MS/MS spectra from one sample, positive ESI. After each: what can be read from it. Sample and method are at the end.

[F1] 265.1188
67.055 687 C5H7+
71.050 454 C4H7O+
71.086 443 C5H11+
79.055 449 C6H7+
81.070 804 C6H9+
85.065 595 C5H9O+
93.070 999 C7H9+
95.050 777 C6H7O+
95.086 656 C7H11+
99.044 919 C5H7O2+
105.070 574 C8H9+
107.086 767 C8H11+
109.065 655 C7H9O+
119.086 619 C9H11+
121.065 437 C8H9O+
121.102 572 C9H13+
123.081 478 C8H11O+
135.081 487 C9H11O+
145.101 529 C11H13+
205.122 527
247.133 722
247.169 599
Best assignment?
Tentative composition C13H17N2O4+. A better scan would help confirm this. It comes off at 5.9 min.
Structure candidates for C13H16N2O4 [M+H]+, most likely first: Phenylacetylglutamine, NC(=O)CCC(NC(=O)Cc1ccccc1)C(=O)O: 18%; other: 82%

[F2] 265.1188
67.055 591 C5H7+
71.086 543 C5H11+
79.055 536 C6H7+
81.070 971 C6H9+
91.055 460 C7H7+
93.070 999 C7H9+
95.050 755 C6H7O+
95.086 943 C7H11+
99.044 993 C5H7O2+
105.070 560 C8H9+
107.086 790 C8H11+
109.065 616 C7H9O+
119.086 604 C9H11+
121.065 505 C8H9O+
121.101 594 C9H13+
123.081 514 C8H11O+
135.080 668 C9H11O+
145.101 505 C11H13+
161.096 512 C11H13O+
205.122 608
247.133 845
247.169 612
Best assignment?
Tentative composition C13H17N2O4+. A better scan would help confirm this. It comes off at 5.9 min.
Structure candidates for C13H16N2O4 [M+H]+, most likely first: Phenylacetylglutamine, NC(=O)CCC(NC(=O)Cc1ccccc1)C(=O)O: 18%; other: 82%

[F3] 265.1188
67.055 523 C5H7+
71.086 411 C5H11+
79.055 379 C6H7+
81.070 777 C6H9+
85.065 460 C5H9O+
93.070 999 C7H9+
95.050 579 C6H7O+
95.086 712 C7H11+
99.044 797 C5H7O2+
105.070 514 C8H9+
107.086 653 C8H11+
109.065 606 C7H9O+
119.086 546 C9H11+
121.065 385 C8H9O+
121.101 432 C9H13+
123.081 364 C8H11O+
131.086 347 C10H11+
135.080 543 C9H11O+
149.096 371 C10H13O+
205.122 436
247.133 800
247.169 428
What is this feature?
Tentative composition C13H17N2O4+. A better scan would help confirm this. It comes off at 6.0 min.
Structure candidates for C13H16N2O4 [M+H]+, most likely first: Phenylacetylglutamine, NC(=O)CCC(NC(=O)Cc1ccccc1)C(=O)O: 18%; other: 82%

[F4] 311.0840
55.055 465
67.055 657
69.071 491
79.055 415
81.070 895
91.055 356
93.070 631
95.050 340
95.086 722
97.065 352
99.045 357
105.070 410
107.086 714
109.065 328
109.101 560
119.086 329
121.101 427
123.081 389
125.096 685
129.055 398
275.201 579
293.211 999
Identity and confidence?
By mass alone: 119.086 C9H11+, 109.101 C8H13+, 107.086 C8H11+, 105.070 C8H9+, 95.086 C7H11+, 93.070 C7H9+, 91.055 C7H7+, 81.070 C6H9+, 79.055 C6H7+, 69.071 C5H9+, 67.055 C5H7+, 55.055 C4H7+. Possible markers: 91.055 (benzyl or tropylium). Formula: undetermined. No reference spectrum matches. It comes off at 6.0 min.

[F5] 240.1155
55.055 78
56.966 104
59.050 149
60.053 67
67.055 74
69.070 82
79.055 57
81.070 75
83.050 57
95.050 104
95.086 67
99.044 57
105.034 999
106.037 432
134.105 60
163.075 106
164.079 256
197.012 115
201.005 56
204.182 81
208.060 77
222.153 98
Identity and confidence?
By mass alone: 95.086 C7H11+, 83.050 C5H7O+, 81.070 C6H9+, 79.055 C6H7+, 69.070 C5H9+, 67.055 C5H7+, 59.050 C3H7O+, 55.055 C4H7+. Formula: undetermined. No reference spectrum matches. It comes off at 6.0 min.

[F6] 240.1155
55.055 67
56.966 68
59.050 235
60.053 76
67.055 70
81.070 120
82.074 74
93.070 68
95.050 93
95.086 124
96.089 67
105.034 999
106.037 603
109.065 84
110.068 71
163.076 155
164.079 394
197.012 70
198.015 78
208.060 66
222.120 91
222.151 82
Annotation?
By mass alone: 95.086 C7H11+, 93.070 C7H9+, 81.070 C6H9+, 67.055 C5H7+, 59.050 C3H7O+, 55.055 C4H7+. Formula: undetermined. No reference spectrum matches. It comes off at 5.9 min.

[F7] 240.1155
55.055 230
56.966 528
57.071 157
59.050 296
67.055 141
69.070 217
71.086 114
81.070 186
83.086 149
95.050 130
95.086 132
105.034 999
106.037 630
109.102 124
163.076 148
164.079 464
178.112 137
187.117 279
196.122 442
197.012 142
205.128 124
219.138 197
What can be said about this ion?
By mass alone: 109.102 C8H13+, 95.086 C7H11+, 83.086 C6H11+, 81.070 C6H9+, 71.086 C5H11+, 69.070 C5H9+, 67.055 C5H7+, 59.050 C3H7O+, 57.071 C4H9+, 55.055 C4H7+. Formula: undetermined. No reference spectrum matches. It comes off at 6.0 min.

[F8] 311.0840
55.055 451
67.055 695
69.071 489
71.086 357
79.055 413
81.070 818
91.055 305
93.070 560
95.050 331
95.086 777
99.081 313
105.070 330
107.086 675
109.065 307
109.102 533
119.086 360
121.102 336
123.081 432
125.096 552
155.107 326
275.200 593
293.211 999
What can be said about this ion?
By mass alone: 119.086 C9H11+, 109.102 C8H13+, 107.086 C8H11+, 105.070 C8H9+, 95.086 C7H11+, 93.070 C7H9+, 91.055 C7H7+, 81.070 C6H9+, 79.055 C6H7+, 71.086 C5H11+, 69.071 C5H9+, 67.055 C5H7+, 55.055 C4H7+. Possible markers: 91.055 (benzyl or tropylium). Formula: undetermined. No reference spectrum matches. It comes off at 5.9 min.

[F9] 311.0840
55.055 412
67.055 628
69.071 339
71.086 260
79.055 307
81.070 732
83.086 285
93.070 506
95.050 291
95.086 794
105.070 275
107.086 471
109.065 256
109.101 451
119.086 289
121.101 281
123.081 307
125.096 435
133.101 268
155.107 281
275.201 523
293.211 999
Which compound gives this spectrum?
By mass alone: 119.086 C9H11+, 109.101 C8H13+, 107.086 C8H11+, 105.070 C8H9+, 95.086 C7H11+, 93.070 C7H9+, 83.086 C6H11+, 81.070 C6H9+, 79.055 C6H7+, 71.086 C5H11+, 69.071 C5H9+, 67.055 C5H7+, 55.055 C4H7+. Formula: undetermined. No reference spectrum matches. It comes off at 5.9 min.

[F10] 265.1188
67.055 557 C5H7+
71.086 533 C5H11+
81.070 871 C6H9+
85.065 526 C5H9O+
91.055 438 C7H7+
93.070 999 C7H9+
95.050 611 C6H7O+
95.086 726 C7H11+
99.045 991 C5H7O2+
99.081 430 C6H11O+
105.070 583 C8H9+
107.086 645 C8H11+
109.065 537 C7H9O+
119.086 560 C9H11+
121.065 422 C8H9O+
121.102 623 C9H13+
123.081 491 C8H11O+
135.081 574 C9H11O+
161.096 422 C11H13O+
205.122 566
247.133 857
247.169 630
What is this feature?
Tentative composition C13H17N2O4+. A better scan would help confirm this. It comes off at 6.0 min.
Structure candidates for C13H16N2O4 [M+H]+, most likely first: Phenylacetylglutamine, NC(=O)CCC(NC(=O)Cc1ccccc1)C(=O)O: 18%; other: 82%

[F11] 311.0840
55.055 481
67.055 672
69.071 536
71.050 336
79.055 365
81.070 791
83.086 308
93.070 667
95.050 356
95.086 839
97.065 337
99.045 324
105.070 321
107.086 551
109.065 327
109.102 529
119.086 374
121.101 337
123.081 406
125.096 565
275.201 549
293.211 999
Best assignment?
By mass alone: 119.086 C9H11+, 109.102 C8H13+, 107.086 C8H11+, 105.070 C8H9+, 95.086 C7H11+, 93.070 C7H9+, 83.086 C6H11+, 81.070 C6H9+, 79.055 C6H7+, 71.050 C4H7O+, 69.071 C5H9+, 67.055 C5H7+, 55.055 C4H7+. Formula: undetermined. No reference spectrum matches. It comes off at 6.0 min.

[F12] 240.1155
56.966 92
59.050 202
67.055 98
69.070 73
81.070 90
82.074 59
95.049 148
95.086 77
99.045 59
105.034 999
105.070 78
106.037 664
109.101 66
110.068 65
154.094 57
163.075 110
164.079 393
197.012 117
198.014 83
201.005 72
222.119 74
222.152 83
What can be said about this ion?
By mass alone: 109.101 C8H13+, 105.070 C8H9+, 95.086 C7H11+, 81.070 C6H9+, 69.070 C5H9+, 67.055 C5H7+, 59.050 C3H7O+. Formula: undetermined. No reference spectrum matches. It comes off at 5.9 min.

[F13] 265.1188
67.055 616 C5H7+
71.086 419 C5H11+
79.055 424 C6H7+
81.070 789 C6H9+
85.065 444 C5H9O+
93.070 971 C7H9+
95.050 732 C6H7O+
95.086 999 C7H11+
99.045 930 C5H7O2+
105.070 604 C8H9+
107.086 660 C8H11+
109.065 593 C7H9O+
119.086 539 C9H11+
121.101 471 C9H13+
123.081 463 C8H11O+
135.081 575 C9H11O+
145.101 405 C11H13+
161.096 423 C11H13O+
205.122 503
207.102 409 C12H15O3+ (loss of CH2N2O)
247.133 735
247.169 620
What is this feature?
Tentative composition C13H17N2O4+. A better scan would help confirm this. It comes off at 6.0 min.
Structure candidates for C13H16N2O4 [M+H]+, most likely first: Phenylacetylglutamine, NC(=O)CCC(NC(=O)Cc1ccccc1)C(=O)O: 18%; other: 82%

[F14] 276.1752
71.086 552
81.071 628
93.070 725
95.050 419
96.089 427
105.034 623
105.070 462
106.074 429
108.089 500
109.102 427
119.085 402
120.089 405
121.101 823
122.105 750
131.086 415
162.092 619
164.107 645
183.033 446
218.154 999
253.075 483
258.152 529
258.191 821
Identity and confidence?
Tentative composition C20H22N+. A better scan would help confirm this. It comes off at 6.0 min.

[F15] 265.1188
67.055 524 C5H7+
71.050 379 C4H7O+
71.086 394 C5H11+
79.055 466 C6H7+
81.070 699 C6H9+
85.065 446 C5H9O+
93.070 999 C7H9+
95.050 546 C6H7O+
95.086 699 C7H11+
99.044 783 C5H7O2+
105.070 554 C8H9+
107.086 521 C8H11+
109.065 551 C7H9O+
119.086 494 C9H11+
121.065 379 C8H9O+
121.101 514 C9H13+
123.081 401 C8H11O+
135.081 477 C9H11O+
187.112 366
205.122 474
247.133 716
247.169 441
Annotation?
Tentative composition C13H17N2O4+. A better scan would help confirm this. It comes off at 5.9 min.
Structure candidates for C13H16N2O4 [M+H]+, most likely first: Phenylacetylglutamine, NC(=O)CCC(NC(=O)Cc1ccccc1)C(=O)O: 18%; other: 82%

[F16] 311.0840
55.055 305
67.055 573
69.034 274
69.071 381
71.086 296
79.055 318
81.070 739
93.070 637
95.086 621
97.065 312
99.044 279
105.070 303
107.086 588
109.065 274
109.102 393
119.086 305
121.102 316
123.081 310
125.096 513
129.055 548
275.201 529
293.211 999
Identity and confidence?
By mass alone: 119.086 C9H11+, 109.102 C8H13+, 107.086 C8H11+, 105.070 C8H9+, 95.086 C7H11+, 93.070 C7H9+, 81.070 C6H9+, 79.055 C6H7+, 71.086 C5H11+, 69.071 C5H9+, 69.034 C4H5O+, 67.055 C5H7+, 55.055 C4H7+. Formula: undetermined. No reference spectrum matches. It comes off at 6.0 min.

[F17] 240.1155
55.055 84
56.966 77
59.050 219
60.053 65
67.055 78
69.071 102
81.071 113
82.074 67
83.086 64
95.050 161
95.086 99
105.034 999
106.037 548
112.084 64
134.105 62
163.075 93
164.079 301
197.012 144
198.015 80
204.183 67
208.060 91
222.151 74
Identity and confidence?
By mass alone: 95.086 C7H11+, 83.086 C6H11+, 81.071 C6H9+, 69.071 C5H9+, 67.055 C5H7+, 59.050 C3H7O+, 55.055 C4H7+. Formula: undetermined. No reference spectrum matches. It comes off at 6.0 min.

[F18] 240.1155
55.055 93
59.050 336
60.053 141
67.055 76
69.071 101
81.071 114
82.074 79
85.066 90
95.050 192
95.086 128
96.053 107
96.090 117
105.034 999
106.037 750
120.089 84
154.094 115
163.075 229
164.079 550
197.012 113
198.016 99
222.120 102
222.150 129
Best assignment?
By mass alone: 95.086 C7H11+, 95.050 C6H7O+, 85.066 C5H9O+, 81.071 C6H9+, 69.071 C5H9+, 67.055 C5H7+, 59.050 C3H7O+, 55.055 C4H7+. Formula: undetermined. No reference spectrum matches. It comes off at 5.9 min.

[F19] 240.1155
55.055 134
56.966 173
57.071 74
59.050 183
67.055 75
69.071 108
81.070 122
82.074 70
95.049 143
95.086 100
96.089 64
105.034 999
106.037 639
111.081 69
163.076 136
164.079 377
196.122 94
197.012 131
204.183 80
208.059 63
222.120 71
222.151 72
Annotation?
By mass alone: 111.081 C7H11O+, 95.086 C7H11+, 81.070 C6H9+, 69.071 C5H9+, 67.055 C5H7+, 59.050 C3H7O+, 57.071 C4H9+, 55.055 C4H7+. Formula: undetermined. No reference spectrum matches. It comes off at 6.0 min.

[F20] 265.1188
67.055 495 C5H7+
71.050 340 C4H7O+
71.086 403 C5H11+
79.055 382 C6H7+
81.070 708 C6H9+
85.065 401 C5H9O+
93.070 872 C7H9+
95.050 389 C6H7O+
95.086 999 C7H11+
99.045 774 C5H7O2+
105.070 373 C8H9+
107.086 549 C8H11+
109.065 498 C7H9O+
109.102 410 C8H13+
119.086 437 C9H11+
121.101 477 C9H13+
131.086 396 C10H11+
135.080 567 C9H11O+
187.112 329
205.122 486
247.133 696
247.169 634
Best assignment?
Tentative composition C13H17N2O4+. A better scan would help confirm this. It comes off at 6.0 min.
Structure candidates for C13H16N2O4 [M+H]+, most likely first: Phenylacetylglutamine, NC(=O)CCC(NC(=O)Cc1ccccc1)C(=O)O: 18%; other: 82%

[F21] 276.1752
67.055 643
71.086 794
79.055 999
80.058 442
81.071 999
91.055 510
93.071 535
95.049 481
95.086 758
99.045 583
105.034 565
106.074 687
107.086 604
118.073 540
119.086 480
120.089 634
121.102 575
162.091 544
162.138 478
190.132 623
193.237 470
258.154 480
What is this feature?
Ion formula C20H22N+; adduct and structure open. A better scan would help confirm this. It comes off at 5.9 min.

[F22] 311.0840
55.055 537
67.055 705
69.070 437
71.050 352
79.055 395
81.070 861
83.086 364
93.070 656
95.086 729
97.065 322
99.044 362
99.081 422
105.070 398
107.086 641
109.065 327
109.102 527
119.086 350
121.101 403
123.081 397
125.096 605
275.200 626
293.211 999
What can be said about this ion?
By mass alone: 119.086 C9H11+, 109.102 C8H13+, 107.086 C8H11+, 105.070 C8H9+, 95.086 C7H11+, 93.070 C7H9+, 83.086 C6H11+, 81.070 C6H9+, 79.055 C6H7+, 71.050 C4H7O+, 69.070 C5H9+, 67.055 C5H7+, 55.055 C4H7+. Formula: undetermined. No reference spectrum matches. It comes off at 6.0 min.

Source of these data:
Source given for the study: chemicals
Mass spectrometer: Q Exactive Plus
Study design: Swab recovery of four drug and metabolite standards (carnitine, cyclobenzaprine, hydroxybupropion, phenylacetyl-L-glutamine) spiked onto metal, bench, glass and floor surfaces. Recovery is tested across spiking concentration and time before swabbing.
Sample: setting: Metal surface; dose: 10 uM; time: 45 min; material: carnitine
Study: Swabbing Project Massive Documents data
Tags: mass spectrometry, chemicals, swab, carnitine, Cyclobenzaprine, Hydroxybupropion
